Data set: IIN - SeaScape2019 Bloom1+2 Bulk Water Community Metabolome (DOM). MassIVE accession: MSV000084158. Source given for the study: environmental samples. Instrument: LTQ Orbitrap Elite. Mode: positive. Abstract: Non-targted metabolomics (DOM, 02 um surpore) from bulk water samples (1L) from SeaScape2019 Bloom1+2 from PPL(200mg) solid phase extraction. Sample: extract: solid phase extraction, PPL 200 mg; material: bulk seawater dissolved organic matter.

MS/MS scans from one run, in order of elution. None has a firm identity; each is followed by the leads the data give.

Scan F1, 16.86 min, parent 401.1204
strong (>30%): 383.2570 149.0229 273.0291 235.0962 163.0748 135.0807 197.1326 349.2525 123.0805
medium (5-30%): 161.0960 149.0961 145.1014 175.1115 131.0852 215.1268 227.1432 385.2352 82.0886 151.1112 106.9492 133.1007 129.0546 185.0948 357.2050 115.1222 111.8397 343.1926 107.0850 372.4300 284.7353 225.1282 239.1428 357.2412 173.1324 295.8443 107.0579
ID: Best ion formula, uncertain: C21H21O8+. A better scan would help confirm this. (p = 0.82).
Fragment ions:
107.0850 = C8H11+
123.0805 = C8H11O+
129.0546 = C6H9O3+
131.0852 = C10H11+
133.1007 = C10H13+
135.0807 = C9H11O+
145.1014 = C11H13+
149.0229 = C8H5O3+
149.0961 = C10H13O+
151.1112 = C10H15O+
161.0960 = C11H13O+
163.0748 = C10H11O2+
173.1324 = C13H17+
175.1115 = C12H15O+
185.0948 = C13H13O+
197.1326 = C15H17+
235.0962 = C13H15O4+
239.1428 = C17H19O+

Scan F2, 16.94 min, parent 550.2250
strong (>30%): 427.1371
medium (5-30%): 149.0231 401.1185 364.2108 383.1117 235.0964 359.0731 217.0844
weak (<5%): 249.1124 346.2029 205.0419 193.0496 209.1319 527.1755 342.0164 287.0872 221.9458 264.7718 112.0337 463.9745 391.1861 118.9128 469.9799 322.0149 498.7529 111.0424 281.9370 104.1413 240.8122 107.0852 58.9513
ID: Ion C27H36NO11+, likely [M+NH4]+ of C27H32O11; structure open. Some main peaks are unassigned, so the spectrum may be mixed.

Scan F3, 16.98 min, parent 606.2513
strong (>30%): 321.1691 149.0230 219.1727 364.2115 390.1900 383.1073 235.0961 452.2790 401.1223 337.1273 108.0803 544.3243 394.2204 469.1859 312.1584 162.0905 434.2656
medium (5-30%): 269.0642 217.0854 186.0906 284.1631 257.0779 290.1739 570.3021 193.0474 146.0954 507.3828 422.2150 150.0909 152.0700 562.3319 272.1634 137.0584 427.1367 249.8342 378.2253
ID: Best ion formula, uncertain: C30H40NO12+. (p = 0.55).
Fragment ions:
137.0584 = C8H9O2+
149.0230 = C8H5O3+
150.0909 = C9H12NO+
152.0700 = C8H10NO2+
162.0905 = C10H12NO+
186.0906 = C12H12NO+
217.0854 = C13H13O3+
219.1727 = C15H23O+
235.0961 = C13H15O4+
269.0642 = C12H13O7+
272.1634 = C17H22NO2+
284.1631 = C18H22NO2+
290.1739 = C17H24NO3+
312.1584 = C19H22NO3+
321.1691 = C18H25O5+
337.1273 = C17H21O7+
364.2115 = C20H30NO5+
378.2253 = C21H32NO5+
390.1900 = C21H28NO6+
394.2204 = C21H32NO6+
401.1223 = C21H21O8+
422.2150 = C22H32NO7+
427.1367 = C23H23O8+
469.1859 = C29H27NO5+•

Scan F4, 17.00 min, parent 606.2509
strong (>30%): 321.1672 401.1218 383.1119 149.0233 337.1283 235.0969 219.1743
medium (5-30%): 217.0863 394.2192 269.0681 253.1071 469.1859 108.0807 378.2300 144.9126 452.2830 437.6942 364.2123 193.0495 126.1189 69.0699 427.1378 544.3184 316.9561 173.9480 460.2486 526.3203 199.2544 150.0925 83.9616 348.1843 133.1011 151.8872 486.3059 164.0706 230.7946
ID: The ion is C30H40NO12+.

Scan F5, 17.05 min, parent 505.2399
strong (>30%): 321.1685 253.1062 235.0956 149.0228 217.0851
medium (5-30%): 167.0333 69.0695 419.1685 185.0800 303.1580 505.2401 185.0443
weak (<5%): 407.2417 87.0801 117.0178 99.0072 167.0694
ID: Best ion formula, uncertain: C27H37O9+. (p = 0.64).
Fragment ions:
69.0695 = C5H9+
87.0801 = C5H11O+
149.0228 = C8H5O3+
167.0333 = C8H7O4+
185.0443 = C8H9O5+
185.0800 = C9H13O4+
217.0851 = C13H13O3+
235.0956 = C13H15O4+
253.1062 = C13H17O5+
303.1580 = C18H23O4+
321.1685 = C18H25O5+
407.2417 = C23H35O6+
419.1685 = C22H27O8+
505.2401 = precursor

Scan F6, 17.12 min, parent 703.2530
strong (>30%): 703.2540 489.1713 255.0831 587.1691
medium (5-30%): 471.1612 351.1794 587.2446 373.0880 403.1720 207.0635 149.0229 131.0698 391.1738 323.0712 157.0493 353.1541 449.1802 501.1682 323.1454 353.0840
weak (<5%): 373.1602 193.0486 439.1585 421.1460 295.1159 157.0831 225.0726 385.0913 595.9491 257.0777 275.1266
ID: Ion C33H44NaO15+, likely [M+Na]+ of C33H44O15; structure open. (p = 0.82).
Fragment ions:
131.0698 = C6H11O3+
149.0229 = C8H5O3+
157.0493 = C7H9O4+
157.0831 = C6H14NaO3+
193.0486 = C10H9O4+
225.0726 = C9H14NaO5+
255.0831 = C10H16NaO6+
295.1159 = C15H19O6+
323.1454 = C15H24NaO6+
351.1794 = C19H27O6+
353.0840 = C14H18NaO9+
373.0880 = C17H18NaO8+
373.1602 = C19H26NaO6+
385.0913 = C20H17O8+
391.1738 = C21H27O7+
403.1720 = C20H28NaO7+
421.1460 = C19H26NaO9+
439.1585 = C21H27O10+
449.1802 = C23H29O9+
471.1612 = C23H28NaO9+
489.1713 = C23H30NaO10+
703.2540 = precursor

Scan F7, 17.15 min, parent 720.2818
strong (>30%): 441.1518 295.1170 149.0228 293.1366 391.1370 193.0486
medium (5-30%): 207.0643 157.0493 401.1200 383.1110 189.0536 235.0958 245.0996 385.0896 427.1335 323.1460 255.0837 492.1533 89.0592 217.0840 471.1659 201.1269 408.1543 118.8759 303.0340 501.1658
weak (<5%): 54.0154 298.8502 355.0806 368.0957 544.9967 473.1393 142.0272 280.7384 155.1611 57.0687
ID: Ion C35H46NO15+, likely [M+NH4]+ of C35H42O15; structure open. (p = 0.81).
Fragment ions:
57.0687 = C4H9+
89.0592 = C4H9O2+
149.0228 = C8H5O3+
157.0493 = C7H9O4+
189.0536 = C11H9O3+
193.0486 = C10H9O4+
201.1269 = C14H17O+
207.0643 = C11H11O4+
235.0958 = C13H15O4+
293.1366 = C16H21O5+
295.1170 = C15H19O6+
303.0340 = C11H11O10+
355.0806 = C19H15O7+
368.0957 = C16H18NO9+
383.1110 = C21H19O7+
385.0896 = C20H17O8+
391.1370 = C20H23O8+
441.1518 = C24H25O8+

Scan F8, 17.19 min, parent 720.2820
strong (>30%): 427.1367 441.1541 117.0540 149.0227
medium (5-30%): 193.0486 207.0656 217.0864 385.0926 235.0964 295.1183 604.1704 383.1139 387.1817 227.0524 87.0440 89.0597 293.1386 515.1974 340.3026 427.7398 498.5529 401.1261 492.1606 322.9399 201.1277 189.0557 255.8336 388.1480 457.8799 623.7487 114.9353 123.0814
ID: Ion C35H46NO15+, likely [M+NH4]+ of C35H42O15; structure open. A better scan would help confirm this. (p = 0.74).
Fragment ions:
87.0440 = C4H7O2+
89.0597 = C4H9O2+
117.0540 = C5H9O3+
149.0227 = C8H5O3+
193.0486 = C10H9O4+
235.0964 = C13H15O4+
295.1183 = C18H17NO3+•
383.1139 = C24H17NO4+•
385.0926 = C23H15NO5+•
387.1817 = C25H25NO3+•
401.1261 = C14H25O13+
427.1367 = C23H23O8+
441.1541 = C24H25O8+
